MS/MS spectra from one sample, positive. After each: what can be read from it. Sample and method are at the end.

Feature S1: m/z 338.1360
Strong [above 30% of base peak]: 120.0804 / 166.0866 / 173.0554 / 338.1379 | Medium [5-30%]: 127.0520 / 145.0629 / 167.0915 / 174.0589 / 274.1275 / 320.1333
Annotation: Tentative composition C15H20N3O6+. Estimated probability 0.56. RT 104 s.
Peak formulas, by exact mass: 120.0804 = C8H10N+ | 145.0629 = C8H7N3+• | 166.0866 = C9H12NO2+ (loss of C6H8N2O4) | 173.0554 = C6H9N2O4+ (loss of C9H11NO2) | 338.1379 = C15H20N3O6+ (precursor)
Structure candidates for C15H19N3O6 [M+H]+, most likely first: Asp-Gly-Phe, NC(CC(=O)O)C(=O)NCC(=O)NC(Cc1ccccc1)C(=O)O: 0.21 | Gly-Asp-Phe, NCC(=O)NC(CC(=O)O)C(=O)NC(Cc1ccccc1)C(=O)O: 0.10 | not listed: 0.69

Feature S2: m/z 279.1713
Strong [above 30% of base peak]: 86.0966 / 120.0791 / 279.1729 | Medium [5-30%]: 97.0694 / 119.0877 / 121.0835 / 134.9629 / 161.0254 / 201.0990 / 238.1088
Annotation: C15H23N2O3+; most likely C15H22N2O3 as [M+H]+. No structure assigned. Likely class: Carboxylic acids and derivatives. Estimated probability 0.84. RT 141 s.
Peak formulas, by exact mass: 86.0966 = C5H12N+ (loss of C10H11NO3) | 279.1729 = C15H23N2O3+ (precursor)

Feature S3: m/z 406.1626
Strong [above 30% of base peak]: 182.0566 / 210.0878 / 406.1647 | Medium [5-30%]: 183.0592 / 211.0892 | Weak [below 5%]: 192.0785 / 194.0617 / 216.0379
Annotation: Tentative composition C19H25ClN5O3+. Estimated probability 0.57. RT 149 s.
Peak formulas, by exact mass: 182.0566 = C7H8N3O3+ | 194.0617 = C13H8NO+ | 210.0878 = C9H12N3O3+ (loss of C10H13ClN2) | 406.1647 = C19H25ClN5O3+ (precursor)

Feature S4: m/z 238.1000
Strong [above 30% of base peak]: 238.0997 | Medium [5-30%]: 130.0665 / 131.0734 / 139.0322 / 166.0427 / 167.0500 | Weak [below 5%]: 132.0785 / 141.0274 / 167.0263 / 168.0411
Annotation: Composition C13H17ClNO+; not identified further. This scan alone may not settle the call. Estimated probability 0.98. RT 145 s.
Peak formulas, by exact mass: 131.0734 = C9H9N+• | 139.0322 = C8H8Cl+ (loss of C5H9NO) | 166.0427 = C9H9ClN+ (loss of C4H8O) | 167.0263 = C9H8ClO+ (loss of C4H9N) | 167.0500 = C9H10ClN+• | 238.0997 = C13H17ClNO+ (precursor)
Structure candidates for C13H18ClNO2 [M+H-H2O]+, most likely first: Radafaxine, CC1NC(C)(C)COC1(O)c1cccc(Cl)c1: 0.30 | hydroxybupropion, CC(NC(C)(C)CO)C(=O)c1cccc(Cl)c1: 0.19 | not listed: 0.51

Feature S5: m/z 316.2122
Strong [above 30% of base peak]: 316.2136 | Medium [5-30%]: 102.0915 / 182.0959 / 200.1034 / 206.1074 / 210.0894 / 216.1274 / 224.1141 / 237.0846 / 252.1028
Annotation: Tentative composition C16H30NO5+. This scan alone may not settle the call. RT 108 s.

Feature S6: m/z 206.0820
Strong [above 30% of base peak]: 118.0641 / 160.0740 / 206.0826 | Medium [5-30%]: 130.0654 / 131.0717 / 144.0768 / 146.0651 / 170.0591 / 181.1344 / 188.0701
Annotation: Tentatively Indolelactic acid, O=C(O)C(O)Cc1c[nH]c2ccccc12 (C11H11NO3, [M+H]+). RT 151 s.

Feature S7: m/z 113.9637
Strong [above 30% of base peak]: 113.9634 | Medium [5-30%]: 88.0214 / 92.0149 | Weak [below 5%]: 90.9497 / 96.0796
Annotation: Probably not a sample metabolite as such: iron adduct ion, FeC2H4NO+. This scan alone may not settle the call. Estimated probability 0.94. RT 144 s.

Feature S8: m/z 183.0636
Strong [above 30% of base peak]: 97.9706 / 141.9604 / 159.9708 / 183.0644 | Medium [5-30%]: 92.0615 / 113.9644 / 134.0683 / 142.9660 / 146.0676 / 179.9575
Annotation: Likely inorganic or metal-containing ion. This scan alone may not settle the call. Estimated probability 0.78. RT 154 s.

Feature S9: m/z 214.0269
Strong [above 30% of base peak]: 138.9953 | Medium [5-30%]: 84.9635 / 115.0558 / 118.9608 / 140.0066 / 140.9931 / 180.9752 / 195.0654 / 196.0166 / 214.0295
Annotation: Tentatively O=C(O)CNC(=O)c1cccc(Cl)c1 or a related isomer (C9H8ClNO3, [M+H]+). Much of the strong signal is not assigned to this ion. RT 161 s.

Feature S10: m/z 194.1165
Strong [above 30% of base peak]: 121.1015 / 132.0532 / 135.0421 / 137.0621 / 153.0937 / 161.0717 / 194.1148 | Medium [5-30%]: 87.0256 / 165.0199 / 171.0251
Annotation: Losses from the precursor: C3H9N to 135.0421. By mass alone: 121.1015 C9H13+. RT 141 s.

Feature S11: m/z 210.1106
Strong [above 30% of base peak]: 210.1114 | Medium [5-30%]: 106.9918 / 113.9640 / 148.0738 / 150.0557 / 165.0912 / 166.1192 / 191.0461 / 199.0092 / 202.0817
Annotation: Tentative composition C9H17NNaO3+. This scan alone may not settle the call. RT 137 s.

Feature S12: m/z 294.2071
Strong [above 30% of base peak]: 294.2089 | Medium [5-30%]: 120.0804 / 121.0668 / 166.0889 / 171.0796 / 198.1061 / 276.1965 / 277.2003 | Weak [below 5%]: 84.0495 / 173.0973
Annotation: C17H28NO3+; most likely C17H27NO3 as [M+H]+. No structure assigned. RT 104 s.

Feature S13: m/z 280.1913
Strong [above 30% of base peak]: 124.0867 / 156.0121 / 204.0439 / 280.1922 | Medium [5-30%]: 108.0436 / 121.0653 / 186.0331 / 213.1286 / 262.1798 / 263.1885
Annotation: Tentative composition C16H26NO3+. RT 128 s.

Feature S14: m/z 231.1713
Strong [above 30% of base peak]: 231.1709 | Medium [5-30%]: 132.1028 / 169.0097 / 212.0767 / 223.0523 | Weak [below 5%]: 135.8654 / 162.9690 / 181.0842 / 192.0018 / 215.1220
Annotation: Tentative composition C11H23N2O3+. This scan alone may not settle the call. RT 103 s.

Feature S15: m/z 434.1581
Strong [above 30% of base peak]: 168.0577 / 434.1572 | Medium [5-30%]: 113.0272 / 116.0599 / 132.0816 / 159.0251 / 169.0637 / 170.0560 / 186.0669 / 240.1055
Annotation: Tentative composition C19H29ClNO8+. This scan alone may not settle the call. Estimated probability 0.68. RT 146 s.
Peak formulas, by exact mass: 132.0816 = C9H10N+ | 168.0577 = C9H11ClN+ | 186.0669 = C12H10O2+• | 434.1572 = C19H29ClNO8+ (precursor)

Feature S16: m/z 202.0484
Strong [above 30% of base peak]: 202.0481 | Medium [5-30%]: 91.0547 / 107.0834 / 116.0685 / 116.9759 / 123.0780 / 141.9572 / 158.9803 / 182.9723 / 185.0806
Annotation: Composition C9H9NNaO3+; not identified further. Another ion of the same compound would help confirm this. RT 112 s.

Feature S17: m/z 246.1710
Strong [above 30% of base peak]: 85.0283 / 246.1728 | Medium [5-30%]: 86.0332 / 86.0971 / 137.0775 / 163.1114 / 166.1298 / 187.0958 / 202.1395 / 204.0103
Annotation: By mass alone: 86.0971 C5H12N+, 85.0283 C4H5O2+. Formula candidates: C12H24NO4+ 0.25. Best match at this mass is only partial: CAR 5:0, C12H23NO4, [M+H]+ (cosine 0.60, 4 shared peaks). RT 113 s.

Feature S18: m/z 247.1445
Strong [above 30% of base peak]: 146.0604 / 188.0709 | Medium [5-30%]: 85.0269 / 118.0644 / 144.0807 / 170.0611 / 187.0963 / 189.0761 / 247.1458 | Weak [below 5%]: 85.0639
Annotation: Composition C14H19N2O2+; not identified further. This scan alone may not settle the call. Estimated probability 0.97. RT 107 s.
Peak formulas, by exact mass: 144.0807 = C10H10N+ (loss of C4H9NO2) | 146.0604 = C9H8NO+ (loss of C5H11NO) | 170.0611 = C11H8NO+ (loss of C3H11NO) | 188.0709 = C11H10NO2+ (loss of C3H9N) | 247.1458 = C14H19N2O2+ (precursor)

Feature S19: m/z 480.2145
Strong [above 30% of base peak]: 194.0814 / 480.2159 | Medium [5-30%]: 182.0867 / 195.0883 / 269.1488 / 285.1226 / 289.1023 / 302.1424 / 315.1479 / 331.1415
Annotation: Not annotated. RT 152 s.

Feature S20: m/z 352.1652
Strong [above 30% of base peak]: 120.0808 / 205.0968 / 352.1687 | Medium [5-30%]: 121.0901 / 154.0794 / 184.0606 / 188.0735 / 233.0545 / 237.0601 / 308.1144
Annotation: Tentatively H-phe-trp-oh, NC(Cc1ccccc1)C(=O)NC(Cc1c[nH]c2ccccc12)C(=O)O or a related isomer (C20H21N3O3, [M+H]+). Estimated probability 0.56. RT 158 s.
Peak formulas, by exact mass: 120.0808 = C8H10N+ | 205.0968 = C11H13N2O2+ (loss of C9H9NO)
Structure candidates for C20H21N3O3 [M+H]+, most likely first: H-phe-trp-oh, NC(Cc1ccccc1)C(=O)NC(Cc1c[nH]c2ccccc12)C(=O)O: 0.34 | not listed: 0.66

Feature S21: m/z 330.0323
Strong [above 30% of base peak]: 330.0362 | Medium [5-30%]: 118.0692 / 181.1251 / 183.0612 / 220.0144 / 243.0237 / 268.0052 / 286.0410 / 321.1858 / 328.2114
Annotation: Not annotated. RT 160 s.

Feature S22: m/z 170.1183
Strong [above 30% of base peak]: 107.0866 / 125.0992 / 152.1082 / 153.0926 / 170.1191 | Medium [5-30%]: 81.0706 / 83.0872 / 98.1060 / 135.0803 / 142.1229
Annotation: Composition C9H16NO2+; not identified further. RT 135 s.

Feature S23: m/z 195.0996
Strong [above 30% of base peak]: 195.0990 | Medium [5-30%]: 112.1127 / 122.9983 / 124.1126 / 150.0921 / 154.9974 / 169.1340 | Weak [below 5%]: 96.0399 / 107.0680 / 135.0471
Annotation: Tentative composition C9H16NaO3+. This scan alone may not settle the call. RT 109 s.

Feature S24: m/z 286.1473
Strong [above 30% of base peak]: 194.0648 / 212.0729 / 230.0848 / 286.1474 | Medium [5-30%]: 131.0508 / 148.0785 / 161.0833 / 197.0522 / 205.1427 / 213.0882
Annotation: Tentative composition C14H24NO3S+. This scan alone may not settle the call. RT 101 s.

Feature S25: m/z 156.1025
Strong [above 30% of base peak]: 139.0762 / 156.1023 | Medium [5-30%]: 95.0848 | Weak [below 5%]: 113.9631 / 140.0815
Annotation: Composition C8H14NO2+; not identified further. This scan alone may not settle the call. Estimated probability 0.97. RT 122 s.
Peak formulas, by exact mass: 95.0848 = C7H11+ (loss of CH3NO2) | 139.0762 = C8H11O2+ (loss of NH3) | 156.1023 = C8H14NO2+ (precursor)

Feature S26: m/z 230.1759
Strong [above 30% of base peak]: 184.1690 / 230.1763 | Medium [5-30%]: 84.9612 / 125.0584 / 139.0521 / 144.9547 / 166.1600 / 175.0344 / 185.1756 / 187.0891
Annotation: C12H24NO3+; most likely C12H23NO3 as [M+H]+. No structure assigned. Estimated probability 0.77. RT 145 s.
Peak formulas, by exact mass: 166.1600 = C11H20N+ (loss of CH2O2 + H2O) | 184.1690 = C11H22NO+ (loss of CH2O2) | 230.1763 = C12H24NO3+ (precursor)

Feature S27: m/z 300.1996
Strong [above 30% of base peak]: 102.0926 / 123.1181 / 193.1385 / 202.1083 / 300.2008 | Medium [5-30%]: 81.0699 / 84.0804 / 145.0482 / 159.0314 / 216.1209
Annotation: By mass alone: 123.1181 C9H15+, 84.0804 C5H10N+, 81.0699 C6H9+. RT 134 s.

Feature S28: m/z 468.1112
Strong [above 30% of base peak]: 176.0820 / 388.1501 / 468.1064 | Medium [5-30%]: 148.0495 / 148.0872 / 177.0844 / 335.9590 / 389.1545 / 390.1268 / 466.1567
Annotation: C19H23ClN5O5S+; most likely C19H22ClN5O5S as [M+H]+. No structure assigned. Likely class: Diazinanes. Estimated probability 0.71. RT 130 s.
Peak formulas, by exact mass: 148.0872 = C8H10N3+ | 176.0820 = C9H10N3O+ | 389.1545 = C18H23N5O3S+• | 468.1064 = C19H23ClN5O5S+ (precursor)
Structure candidates for C19H22ClN5O5S [M+H]+, most likely first: O=c1n(CCCN2CCN(c3ccc(Cl)c(OS(=O)(=O)O)c3)CC2)nc2ccccn12 (in silico): 0.11 | O=c1n(CCCN2CCN(c3ccc(OS(=O)(=O)O)c(Cl)c3)CC2)nc2ccccn12 (in silico): 0.07 | not listed: 0.82

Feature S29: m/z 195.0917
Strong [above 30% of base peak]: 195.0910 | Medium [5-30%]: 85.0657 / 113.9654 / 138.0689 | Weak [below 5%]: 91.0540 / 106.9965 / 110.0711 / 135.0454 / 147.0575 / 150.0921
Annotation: By mass alone: 150.0921 C9H12NO+, 91.0540 C7H7+, 85.0657 C5H9O+. Commonly read as 91.0540 (benzyl or tropylium), though other structures fit. RT 117 s.

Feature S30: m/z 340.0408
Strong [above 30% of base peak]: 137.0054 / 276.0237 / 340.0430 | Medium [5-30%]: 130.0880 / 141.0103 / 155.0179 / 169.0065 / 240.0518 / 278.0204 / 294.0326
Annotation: C15H15ClNO4S+; most likely C15H14ClNO4S as [M+H]+. No structure assigned. Estimated probability 0.76. RT 157 s.
Peak formulas, by exact mass: 137.0054 = C7H5OS+ | 141.0103 = C7H6ClO+ (loss of C8H9NO3S) | 169.0065 = C8H6ClO2+ (loss of C7H9NO2S) | 276.0237 = C14H11ClNOS+ (loss of CH2O2 + H2O) | 340.0430 = C15H15ClNO4S+ (precursor)
Structure candidates for C15H14ClNO4S [M+H]+, most likely first: O=C(O)c1ccsc1CCNC(C(=O)O)c1ccccc1Cl: 0.32 | not listed: 0.68

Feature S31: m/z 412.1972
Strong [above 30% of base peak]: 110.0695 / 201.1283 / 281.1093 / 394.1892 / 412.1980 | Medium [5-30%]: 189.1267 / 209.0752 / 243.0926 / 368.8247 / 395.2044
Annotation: Unassigned. RT 103 s.

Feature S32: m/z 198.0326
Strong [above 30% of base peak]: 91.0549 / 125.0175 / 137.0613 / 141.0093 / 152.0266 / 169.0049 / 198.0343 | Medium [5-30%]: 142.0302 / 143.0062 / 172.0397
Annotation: Losses from the precursor: CH2O2 to 152.0266. By mass alone: 91.0549 C7H7+. Commonly read as 91.0549 (benzyl or tropylium), though other structures fit. RT 161 s.

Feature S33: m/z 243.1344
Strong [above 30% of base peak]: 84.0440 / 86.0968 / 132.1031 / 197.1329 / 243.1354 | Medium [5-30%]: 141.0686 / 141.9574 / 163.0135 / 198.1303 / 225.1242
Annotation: C11H19N2O4+; most likely C11H18N2O4 as [M+H]+. No structure assigned. This scan alone may not settle the call. Estimated probability 0.85. RT 125 s.
Peak formulas, by exact mass: 84.0440 = C4H6NO+ (loss of C7H13NO3) | 86.0968 = C5H12N+ (loss of C6H7NO4) | 132.1031 = C6H14NO2+ (loss of C5H5NO2) | 225.1242 = C11H17N2O3+ (loss of H2O) | 243.1354 = C11H19N2O4+ (precursor)
Structure candidates for C11H18N2O4 [M+H]+, most likely first: Pyroglutamylleucine, CC(C)CC(NC(=O)C1CCC(=O)N1)C(=O)O: 0.20 | PyroglutamylIsoleucine, CCC(C)C(NC(=O)C1CCC(=O)N1)C(=O)O: 0.03 | CC=C(NC=O)C(=O)NC(CC(C)C)C(=O)O (in silico): 0.03 | not listed: 0.74

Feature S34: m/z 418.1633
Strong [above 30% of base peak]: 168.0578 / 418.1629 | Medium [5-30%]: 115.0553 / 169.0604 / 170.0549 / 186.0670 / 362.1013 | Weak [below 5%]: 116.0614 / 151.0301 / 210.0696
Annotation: Tentatively CC(NC(C)(C)C)C(OC1OC(C(=O)O)C(O)C(O)C1O)c1cccc(Cl)c1 or a related isomer (C19H28ClNO7, [M+H]+). Estimated probability 0.54. RT 149 s.
Peak formulas, by exact mass: 115.0553 = C9H7+ | 168.0578 = C9H11ClN+ | 186.0670 = C12H10O2+• | 210.0696 = C11H13ClNO+ | 362.1013 = C15H21ClNO7+ (loss of C4H8) | 418.1629 = C19H29ClNO7+ (precursor)
Structure candidates for C19H28ClNO7 [M+H]+, most likely first: CC(NC(C)(C)C)C(OC1OC(C(=O)O)C(O)C(O)C1O)c1cccc(Cl)c1: 0.54 | CC(C(O)c1cccc(Cl)c1)N(C1OC(C(=O)O)C(O)C(O)C1O)C(C)(C)C: 0.05 | not listed: 0.41

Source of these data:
Organism: Homo sapiens
Acquired on: maXis 4G
Preparation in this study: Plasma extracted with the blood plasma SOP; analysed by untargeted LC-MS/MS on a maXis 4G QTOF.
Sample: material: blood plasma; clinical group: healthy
Project: Nobel twin study blood plasma
Keywords: blood, serum, twins, NAFLD, Cirrhosis
Accession: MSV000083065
